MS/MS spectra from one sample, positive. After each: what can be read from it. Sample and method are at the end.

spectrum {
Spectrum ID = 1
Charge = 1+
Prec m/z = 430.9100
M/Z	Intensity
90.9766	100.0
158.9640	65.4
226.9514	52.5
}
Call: Likely inorganic or metal-containing ion. Estimated probability 0.80. Retention 5.8 min.

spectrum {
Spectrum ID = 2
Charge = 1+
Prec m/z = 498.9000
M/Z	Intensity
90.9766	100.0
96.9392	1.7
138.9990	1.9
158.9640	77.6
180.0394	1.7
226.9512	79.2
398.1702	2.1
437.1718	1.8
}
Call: Probably not a sample metabolite as such: salt cluster ion, C7H3O10F6Na6+. Estimated probability 0.96. Retention 5.8 min.

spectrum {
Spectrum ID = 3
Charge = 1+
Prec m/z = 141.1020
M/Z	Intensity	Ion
55.0548	7.4	C4H7+ (loss of C3H6N2O)
56.9427	5.6
58.0656	17.0	C3H8N+ (loss of C4H5NO)
59.0608	24.1	C2H7N2+ (loss of C5H6O)
59.9307	13.9
60.0448	5.8	C2H6NO+ (loss of C5H7N)
69.0450	6.4	C3H5N2+ (loss of C4H8O)
72.9374	15.9
74.0966	38.7	C4H12N+ (loss of C3HNO)
75.0999	9.1
82.0652	21.4	C5H8N+ (loss of C2H5NO)
83.0493	14.0	C5H7O+ (loss of C2H6N2)
83.0856	6.8	C6H11+ (loss of CH2N2O)
90.9476	9.4
98.0713	8.4
98.0962	6.9	C6H12N+ (loss of HNCO)
99.0916	100.0	C5H11N2+ (loss of C2H2O)
100.0757	21.3	C5H10NO+ (loss of C2H3N)
100.1120	8.0
100.9567	9.1
113.1072	5.4	C6H13N2+ (loss of CO)
113.9637	16.9
116.9720	13.6
117.9752	6.1
118.9674	95.2
122.0714	5.1
131.9743	6.0
141.1022	97.9	C7H13N2O+ precursor
}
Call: Likely formula C7H12N2O ([M+H]+, ion C7H13N2O+). This scan alone may not settle the call. Estimated probability 0.83. Retention 5.9 min.

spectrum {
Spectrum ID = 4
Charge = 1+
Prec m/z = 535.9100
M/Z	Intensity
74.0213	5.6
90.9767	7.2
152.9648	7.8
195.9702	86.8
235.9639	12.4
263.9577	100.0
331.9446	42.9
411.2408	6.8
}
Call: Likely inorganic or metal-containing ion. Estimated probability 0.80. Retention 5.9 min.

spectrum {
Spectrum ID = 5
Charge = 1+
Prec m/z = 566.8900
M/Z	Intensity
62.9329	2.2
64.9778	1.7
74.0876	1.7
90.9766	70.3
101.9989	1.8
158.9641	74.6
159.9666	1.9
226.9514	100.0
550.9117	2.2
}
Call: Likely inorganic or metal-containing ion. Estimated probability 0.80. Retention 5.9 min.

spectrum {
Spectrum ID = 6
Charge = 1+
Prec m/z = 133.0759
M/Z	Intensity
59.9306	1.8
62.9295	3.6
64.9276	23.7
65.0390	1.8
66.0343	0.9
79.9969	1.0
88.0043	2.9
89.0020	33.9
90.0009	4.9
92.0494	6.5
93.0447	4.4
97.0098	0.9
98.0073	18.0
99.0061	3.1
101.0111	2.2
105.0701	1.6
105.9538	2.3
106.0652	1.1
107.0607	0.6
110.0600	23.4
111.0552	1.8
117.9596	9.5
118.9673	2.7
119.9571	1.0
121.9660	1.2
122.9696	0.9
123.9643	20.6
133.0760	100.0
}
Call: Ion formula probably C8H9N2+. This spectrum alone may not be enough to confirm it. Much of the strong signal is not assigned to this ion. Retention 5.9 min.

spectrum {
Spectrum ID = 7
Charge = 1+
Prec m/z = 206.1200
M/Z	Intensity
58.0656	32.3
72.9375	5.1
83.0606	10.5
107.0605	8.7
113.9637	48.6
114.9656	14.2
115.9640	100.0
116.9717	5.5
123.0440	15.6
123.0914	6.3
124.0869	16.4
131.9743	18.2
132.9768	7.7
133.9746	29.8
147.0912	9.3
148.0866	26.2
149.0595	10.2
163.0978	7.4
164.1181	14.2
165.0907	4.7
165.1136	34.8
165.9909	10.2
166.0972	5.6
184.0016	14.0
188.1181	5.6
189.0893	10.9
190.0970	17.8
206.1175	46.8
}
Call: Unassigned. Retention 5.9 min.

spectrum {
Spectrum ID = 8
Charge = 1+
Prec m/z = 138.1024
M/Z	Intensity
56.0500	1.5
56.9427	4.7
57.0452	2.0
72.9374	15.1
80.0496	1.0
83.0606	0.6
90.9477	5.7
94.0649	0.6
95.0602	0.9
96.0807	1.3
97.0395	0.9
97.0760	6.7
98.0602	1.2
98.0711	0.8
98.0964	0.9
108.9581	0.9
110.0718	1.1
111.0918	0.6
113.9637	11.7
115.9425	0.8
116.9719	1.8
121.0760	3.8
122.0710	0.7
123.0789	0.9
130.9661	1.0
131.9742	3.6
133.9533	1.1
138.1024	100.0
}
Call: The ion is C7H12N3+. Retention 5.9 min.

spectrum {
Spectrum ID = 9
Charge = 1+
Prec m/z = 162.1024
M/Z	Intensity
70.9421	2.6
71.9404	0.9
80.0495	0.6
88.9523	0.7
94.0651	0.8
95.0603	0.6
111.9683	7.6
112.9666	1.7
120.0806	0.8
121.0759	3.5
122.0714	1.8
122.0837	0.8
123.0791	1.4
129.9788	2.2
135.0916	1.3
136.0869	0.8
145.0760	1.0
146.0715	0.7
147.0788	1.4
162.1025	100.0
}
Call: The ion is C9H12N3+. This scan alone may not settle the call. Retention 5.9 min.

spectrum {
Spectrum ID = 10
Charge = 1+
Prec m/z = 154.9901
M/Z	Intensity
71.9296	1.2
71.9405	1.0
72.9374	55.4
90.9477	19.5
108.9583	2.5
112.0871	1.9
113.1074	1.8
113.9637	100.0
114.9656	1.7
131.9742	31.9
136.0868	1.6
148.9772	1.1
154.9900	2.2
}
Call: Likely inorganic or metal-containing ion. Estimated probability 0.80. Retention 5.9 min.

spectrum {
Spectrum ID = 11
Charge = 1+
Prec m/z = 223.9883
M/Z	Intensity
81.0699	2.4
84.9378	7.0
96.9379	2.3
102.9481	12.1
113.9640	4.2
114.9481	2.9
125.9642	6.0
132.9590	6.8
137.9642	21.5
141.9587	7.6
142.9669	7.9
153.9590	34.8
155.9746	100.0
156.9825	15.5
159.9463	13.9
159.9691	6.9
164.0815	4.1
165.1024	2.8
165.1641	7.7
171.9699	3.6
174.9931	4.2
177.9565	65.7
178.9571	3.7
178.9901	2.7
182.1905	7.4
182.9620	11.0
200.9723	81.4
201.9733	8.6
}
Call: Likely inorganic or metal-containing ion. Estimated probability 0.80. Retention 5.9 min.

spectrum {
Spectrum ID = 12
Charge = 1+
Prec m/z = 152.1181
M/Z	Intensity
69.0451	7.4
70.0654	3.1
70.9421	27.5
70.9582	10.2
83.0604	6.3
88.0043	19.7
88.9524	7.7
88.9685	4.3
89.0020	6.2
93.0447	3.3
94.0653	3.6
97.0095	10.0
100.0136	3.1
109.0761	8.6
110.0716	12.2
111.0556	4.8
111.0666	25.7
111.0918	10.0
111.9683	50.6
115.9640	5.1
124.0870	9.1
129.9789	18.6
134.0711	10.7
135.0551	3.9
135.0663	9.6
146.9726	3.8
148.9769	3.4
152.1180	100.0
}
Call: Ion formula probably C8H14N3+. Retention 5.9 min.

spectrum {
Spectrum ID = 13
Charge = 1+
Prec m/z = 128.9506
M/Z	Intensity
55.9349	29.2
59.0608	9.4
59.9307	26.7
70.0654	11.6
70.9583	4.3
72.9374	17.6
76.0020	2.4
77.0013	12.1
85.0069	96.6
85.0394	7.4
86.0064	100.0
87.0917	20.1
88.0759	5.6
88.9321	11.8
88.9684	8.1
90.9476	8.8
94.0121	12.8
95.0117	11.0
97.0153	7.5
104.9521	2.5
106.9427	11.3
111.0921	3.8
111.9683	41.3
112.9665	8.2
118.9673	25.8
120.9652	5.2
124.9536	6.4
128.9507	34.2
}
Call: Likely inorganic or metal-containing ion. This scan alone may not settle the call. Estimated probability 0.78. Retention 5.9 min.

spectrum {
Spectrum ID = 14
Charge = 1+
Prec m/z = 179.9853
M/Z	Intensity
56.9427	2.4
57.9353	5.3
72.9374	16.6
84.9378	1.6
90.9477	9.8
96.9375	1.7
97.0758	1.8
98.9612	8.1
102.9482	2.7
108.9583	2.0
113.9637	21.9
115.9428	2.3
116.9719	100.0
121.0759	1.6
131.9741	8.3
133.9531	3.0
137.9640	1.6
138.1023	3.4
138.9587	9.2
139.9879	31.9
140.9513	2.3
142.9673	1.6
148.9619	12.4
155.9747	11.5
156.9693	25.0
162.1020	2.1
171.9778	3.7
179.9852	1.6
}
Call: Probably not a sample metabolite as such: iron adduct ion, FeC5H6N3O+. Estimated probability 0.97. Retention 5.9 min.

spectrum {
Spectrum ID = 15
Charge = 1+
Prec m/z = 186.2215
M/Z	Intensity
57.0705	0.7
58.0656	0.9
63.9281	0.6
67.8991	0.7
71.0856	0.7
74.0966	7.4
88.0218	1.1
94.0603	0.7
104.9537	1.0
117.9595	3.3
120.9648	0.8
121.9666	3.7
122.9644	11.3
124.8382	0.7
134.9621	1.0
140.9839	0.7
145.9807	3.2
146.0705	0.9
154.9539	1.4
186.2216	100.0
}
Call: Ion formula probably C12H28N+. Retention 5.9 min.

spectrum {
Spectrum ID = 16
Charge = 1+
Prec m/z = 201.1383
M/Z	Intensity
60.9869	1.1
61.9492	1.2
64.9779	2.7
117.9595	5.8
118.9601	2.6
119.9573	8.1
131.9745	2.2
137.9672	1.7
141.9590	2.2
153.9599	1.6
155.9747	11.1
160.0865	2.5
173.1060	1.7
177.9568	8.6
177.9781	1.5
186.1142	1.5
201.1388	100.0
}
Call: Likely inorganic or metal-containing ion. This scan alone may not settle the call. Estimated probability 0.78. Retention 5.9 min.

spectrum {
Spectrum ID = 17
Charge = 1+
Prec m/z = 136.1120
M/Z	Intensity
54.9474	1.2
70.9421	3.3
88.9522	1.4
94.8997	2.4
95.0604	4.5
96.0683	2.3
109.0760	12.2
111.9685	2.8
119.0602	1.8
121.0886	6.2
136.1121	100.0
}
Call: Ion formula probably C9H14N+. Retention 5.9 min.

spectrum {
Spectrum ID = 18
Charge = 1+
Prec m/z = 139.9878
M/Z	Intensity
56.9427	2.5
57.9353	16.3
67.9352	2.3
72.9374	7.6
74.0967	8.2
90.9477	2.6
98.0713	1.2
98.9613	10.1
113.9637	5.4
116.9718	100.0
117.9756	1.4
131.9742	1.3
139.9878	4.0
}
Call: Probably not a sample metabolite as such: nickel adduct ion, NiC4H6N2+. Estimated probability 0.60. Retention 5.9 min.

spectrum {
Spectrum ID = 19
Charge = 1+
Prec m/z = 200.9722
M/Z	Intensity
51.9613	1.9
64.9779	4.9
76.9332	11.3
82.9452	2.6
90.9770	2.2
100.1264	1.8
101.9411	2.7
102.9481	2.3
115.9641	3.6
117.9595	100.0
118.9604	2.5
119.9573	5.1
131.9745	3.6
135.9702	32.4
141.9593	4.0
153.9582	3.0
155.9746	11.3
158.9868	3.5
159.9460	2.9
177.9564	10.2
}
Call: Likely inorganic or metal-containing ion. Estimated probability 0.80. Retention 5.9 min.

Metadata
Instrument: Q Exactive
Run type: blank
Method: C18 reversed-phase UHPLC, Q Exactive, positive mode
Study: SEED - Rat Cecum
Accession: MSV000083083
